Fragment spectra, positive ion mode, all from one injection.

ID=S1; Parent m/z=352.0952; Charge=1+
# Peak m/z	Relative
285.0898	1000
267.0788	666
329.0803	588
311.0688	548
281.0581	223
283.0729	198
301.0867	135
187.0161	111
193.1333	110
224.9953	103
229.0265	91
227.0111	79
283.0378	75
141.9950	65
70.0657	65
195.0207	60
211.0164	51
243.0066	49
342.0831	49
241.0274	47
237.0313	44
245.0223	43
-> Probably not a sample metabolite as such: iron adduct ion, FeC14H22N3O4+. tR 1.6 min.

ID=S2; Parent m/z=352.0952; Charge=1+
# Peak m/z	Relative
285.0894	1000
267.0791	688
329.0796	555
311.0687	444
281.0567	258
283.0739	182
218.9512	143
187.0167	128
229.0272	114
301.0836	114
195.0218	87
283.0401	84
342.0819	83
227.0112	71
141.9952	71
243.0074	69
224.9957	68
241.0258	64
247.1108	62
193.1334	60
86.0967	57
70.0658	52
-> Probably not a sample metabolite as such: iron adduct ion, FeC14H22N3O4+. tR 1.3 min.

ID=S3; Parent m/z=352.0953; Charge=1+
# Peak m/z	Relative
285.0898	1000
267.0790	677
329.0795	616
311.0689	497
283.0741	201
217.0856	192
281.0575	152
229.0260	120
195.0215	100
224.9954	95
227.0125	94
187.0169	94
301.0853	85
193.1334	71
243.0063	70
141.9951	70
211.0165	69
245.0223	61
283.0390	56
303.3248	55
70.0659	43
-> Probably not a sample metabolite as such: iron adduct ion, FeC14H22N3O4+. A better scan would help confirm this. tR 1.5 min.

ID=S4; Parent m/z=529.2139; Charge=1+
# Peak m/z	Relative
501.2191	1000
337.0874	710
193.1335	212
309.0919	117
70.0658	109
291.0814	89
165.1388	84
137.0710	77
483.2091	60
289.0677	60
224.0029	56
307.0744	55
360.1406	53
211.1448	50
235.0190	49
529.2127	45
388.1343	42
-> Small ions: 165.1388 C10H17N2+, 137.0710 C7H9N2O+, 70.0658 C4H8N+. tR 1.5 min.

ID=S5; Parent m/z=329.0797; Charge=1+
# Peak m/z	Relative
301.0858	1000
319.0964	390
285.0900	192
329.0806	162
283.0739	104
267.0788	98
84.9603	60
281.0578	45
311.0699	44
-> Mass differences fit CO to 301.0858, CO2 to 285.0900. tR 1.6 min.

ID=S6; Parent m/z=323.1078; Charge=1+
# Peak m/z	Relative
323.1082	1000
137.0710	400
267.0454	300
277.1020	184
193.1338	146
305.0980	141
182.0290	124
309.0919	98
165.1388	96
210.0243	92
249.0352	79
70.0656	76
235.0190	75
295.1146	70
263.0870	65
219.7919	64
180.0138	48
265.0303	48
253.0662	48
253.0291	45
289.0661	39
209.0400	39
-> Mass differences fit H2O to 305.0980, CO to 295.1146, CH2O2 to 277.1020, C4H8 to 267.0454. Small ions: 165.1388 C10H17N2+, 137.0710 C7H9N2O+, 70.0656 C4H8N+. Possible markers: 70.0656 (proline immonium). tR 1.5 min.

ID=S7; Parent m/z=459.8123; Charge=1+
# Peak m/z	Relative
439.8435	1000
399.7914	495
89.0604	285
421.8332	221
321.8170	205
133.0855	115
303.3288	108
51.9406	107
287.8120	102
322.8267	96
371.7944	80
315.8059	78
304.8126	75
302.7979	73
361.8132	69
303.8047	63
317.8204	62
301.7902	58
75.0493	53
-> Likely inorganic or metal-containing ion. tR 1.6 min.

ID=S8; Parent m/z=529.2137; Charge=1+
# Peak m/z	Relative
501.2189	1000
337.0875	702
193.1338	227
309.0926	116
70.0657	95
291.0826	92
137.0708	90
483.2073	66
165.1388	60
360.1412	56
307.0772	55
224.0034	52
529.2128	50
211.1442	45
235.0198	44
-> Small ions: 165.1388 C10H17N2+, 137.0708 C7H9N2O+, 70.0657 C4H8N+. tR 1.4 min.

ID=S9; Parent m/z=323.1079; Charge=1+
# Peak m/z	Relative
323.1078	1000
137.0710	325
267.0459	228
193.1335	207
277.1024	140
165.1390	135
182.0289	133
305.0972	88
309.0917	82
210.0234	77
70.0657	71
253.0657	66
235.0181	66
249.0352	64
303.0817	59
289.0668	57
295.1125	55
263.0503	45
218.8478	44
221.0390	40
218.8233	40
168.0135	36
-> Mass differences fit H2O to 305.0972, CH2O2 to 277.1024, C4H8 to 267.0459. Small ions: 165.1390 C10H17N2+, 137.0710 C7H9N2O+, 70.0657 C4H8N+. Possible markers: 70.0657 (proline immonium). tR 1.4 min.

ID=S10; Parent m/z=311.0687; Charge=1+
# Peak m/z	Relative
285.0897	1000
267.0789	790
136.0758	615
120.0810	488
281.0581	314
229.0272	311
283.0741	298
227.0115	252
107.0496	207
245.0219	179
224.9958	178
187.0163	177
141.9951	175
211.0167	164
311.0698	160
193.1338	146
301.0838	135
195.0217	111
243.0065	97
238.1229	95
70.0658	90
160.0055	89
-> Probably not a sample metabolite as such: iron adduct ion, FeC12H19N2O4+. tR 1.5 min.

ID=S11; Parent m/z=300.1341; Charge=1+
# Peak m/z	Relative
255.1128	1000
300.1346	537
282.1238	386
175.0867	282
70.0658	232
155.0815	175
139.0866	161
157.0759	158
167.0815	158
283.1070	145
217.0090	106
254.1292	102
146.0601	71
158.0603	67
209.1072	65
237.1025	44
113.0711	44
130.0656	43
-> Tentatively O=C1C2CC3(O)c4ccccc4NC3N2C(=O)C2CCCN12 or a related isomer (C16H17N3O3, [M+H]+). tR 1.5 min.
Peaks: 70.0658 C4H8N+; 113.0711 C5H9N2O+; 130.0656 C9H8N+; 139.0866 C7H11N2O+; 146.0601 C9H8NO+; 155.0815 C7H11N2O2+; 157.0759 C10H9N2+; 158.0603 C10H8NO+; 167.0815 C8H11N2O2+; 175.0867 C10H11N2O+; 209.1072 C14H13N2+; 237.1025 C15H13N2O+; 254.1292 C15H16N3O+; 255.1128 C15H15N2O2+; 282.1238 C16H16N3O2+; 300.1346 C16H18N3O3+ (precursor)
Possible structures for C16H17N3O3 [M+H]+ (probability): O=C1C2CC3(O)c4ccccc4NC3N2C(=O)C2CCCN12: 0.50; O=C1C(CC23OC2Nc2ccccc23)N=C(O)C2CCCN12 (in silico): 0.04; not listed: 0.46

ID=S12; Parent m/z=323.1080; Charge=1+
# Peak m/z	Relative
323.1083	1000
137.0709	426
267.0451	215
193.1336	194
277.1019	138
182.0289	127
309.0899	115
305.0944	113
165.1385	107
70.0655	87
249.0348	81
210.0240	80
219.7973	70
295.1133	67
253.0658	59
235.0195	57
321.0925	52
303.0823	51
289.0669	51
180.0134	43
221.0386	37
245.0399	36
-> Mass differences fit CO to 295.1133, C4H8 to 267.0451. Small ions: 70.0655 C4H8N+. Possible markers: 70.0655 (proline immonium). tR 1.5 min.

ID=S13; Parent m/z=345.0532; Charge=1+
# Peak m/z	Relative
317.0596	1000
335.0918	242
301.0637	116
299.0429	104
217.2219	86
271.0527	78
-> Mass differences fit CO to 317.0596, CO2 to 301.0637. tR 1.5 min.

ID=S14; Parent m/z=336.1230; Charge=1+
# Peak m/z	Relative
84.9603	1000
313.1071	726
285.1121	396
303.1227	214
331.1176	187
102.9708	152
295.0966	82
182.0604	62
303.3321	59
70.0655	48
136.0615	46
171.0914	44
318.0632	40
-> Probably not a sample metabolite as such: calcium adduct ion, CaC14H22N3O4+. tR 1.4 min.

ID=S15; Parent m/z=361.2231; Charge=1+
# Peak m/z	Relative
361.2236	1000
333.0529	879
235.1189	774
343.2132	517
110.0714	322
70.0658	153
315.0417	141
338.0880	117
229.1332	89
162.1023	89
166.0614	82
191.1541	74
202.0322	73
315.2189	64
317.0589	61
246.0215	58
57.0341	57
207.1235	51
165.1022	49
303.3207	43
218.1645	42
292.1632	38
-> Mass differences fit H2O to 343.2132. Small ions: 165.1022 C9H13N2O+, 110.0714 C5H8N3+, 70.0658 C4H8N+, 57.0341 C3H5O+. Possible markers: 110.0714 (histidine immonium), 70.0658 (proline immonium). tR 1.4 min.

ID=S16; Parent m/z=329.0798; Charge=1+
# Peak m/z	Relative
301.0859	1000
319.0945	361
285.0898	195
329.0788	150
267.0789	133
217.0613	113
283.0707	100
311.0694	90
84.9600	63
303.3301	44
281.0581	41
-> Mass differences fit CO to 301.0859, CO2 to 285.0898. tR 1.5 min.

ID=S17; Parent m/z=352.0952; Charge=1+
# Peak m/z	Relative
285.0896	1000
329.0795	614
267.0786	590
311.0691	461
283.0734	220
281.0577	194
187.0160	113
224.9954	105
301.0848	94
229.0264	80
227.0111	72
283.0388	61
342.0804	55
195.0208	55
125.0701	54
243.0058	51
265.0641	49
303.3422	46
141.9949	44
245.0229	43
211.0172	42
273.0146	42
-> Probably not a sample metabolite as such: iron adduct ion, FeC14H22N3O4+. A better scan would help confirm this. tR 1.4 min.

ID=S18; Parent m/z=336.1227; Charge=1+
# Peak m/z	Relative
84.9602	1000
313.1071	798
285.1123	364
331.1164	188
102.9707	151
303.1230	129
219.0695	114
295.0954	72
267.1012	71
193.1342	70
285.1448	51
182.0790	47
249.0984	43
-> Probably not a sample metabolite as such: calcium adduct ion, CaC14H22N3O4+. tR 1.3 min.

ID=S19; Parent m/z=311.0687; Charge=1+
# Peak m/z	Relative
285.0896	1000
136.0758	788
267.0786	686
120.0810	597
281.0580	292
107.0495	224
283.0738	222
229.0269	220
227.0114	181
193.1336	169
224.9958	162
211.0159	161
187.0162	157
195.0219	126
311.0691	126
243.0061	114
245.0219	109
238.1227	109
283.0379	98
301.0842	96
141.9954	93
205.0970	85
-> Probably not a sample metabolite as such: iron adduct ion, FeC12H19N2O4+. tR 1.4 min.

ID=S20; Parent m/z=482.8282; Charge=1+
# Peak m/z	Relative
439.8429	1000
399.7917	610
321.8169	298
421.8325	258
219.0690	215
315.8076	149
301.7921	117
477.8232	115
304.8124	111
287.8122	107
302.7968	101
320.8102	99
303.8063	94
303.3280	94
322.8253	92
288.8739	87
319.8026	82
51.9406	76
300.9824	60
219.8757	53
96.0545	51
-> Likely inorganic or metal-containing ion. tR 1.3 min.

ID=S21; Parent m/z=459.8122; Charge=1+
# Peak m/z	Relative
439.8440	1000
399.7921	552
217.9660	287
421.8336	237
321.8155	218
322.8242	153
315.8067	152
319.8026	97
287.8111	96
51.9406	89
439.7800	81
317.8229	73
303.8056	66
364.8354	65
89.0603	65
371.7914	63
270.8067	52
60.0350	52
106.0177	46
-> Likely inorganic or metal-containing ion. tR 1.4 min.

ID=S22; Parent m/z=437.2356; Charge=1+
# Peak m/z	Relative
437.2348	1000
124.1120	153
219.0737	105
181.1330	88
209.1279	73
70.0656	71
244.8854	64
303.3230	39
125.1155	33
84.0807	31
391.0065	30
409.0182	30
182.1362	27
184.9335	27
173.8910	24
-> Small ions: 124.1120 C8H14N+, 84.0807 C5H10N+, 70.0656 C4H8N+. Possible markers: 84.0807 (lysine or pipecolate immonium), 70.0656 (proline immonium). tR 1.4 min.

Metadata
Species: Staphylococcus
MS platform: Q Exactive HF
Study design: Butanol-extracted peptides from bacterial culture supernatants of Staphylococcus were analysed by non-targeted LC-MS/MS. The design includes heterologous expression of an antimicrobial peptide gene cluster and knockouts of individual cluster genes, plus cultures in different media.
Preparation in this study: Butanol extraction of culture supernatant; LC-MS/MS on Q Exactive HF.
Medium: BHI
Dataset: Staphylococcus epidermidis antimicrobial peptides and heterologous BGC knockout
Keywords: Antimicrobial Peptides, Non-targeted Metabolomics
Repository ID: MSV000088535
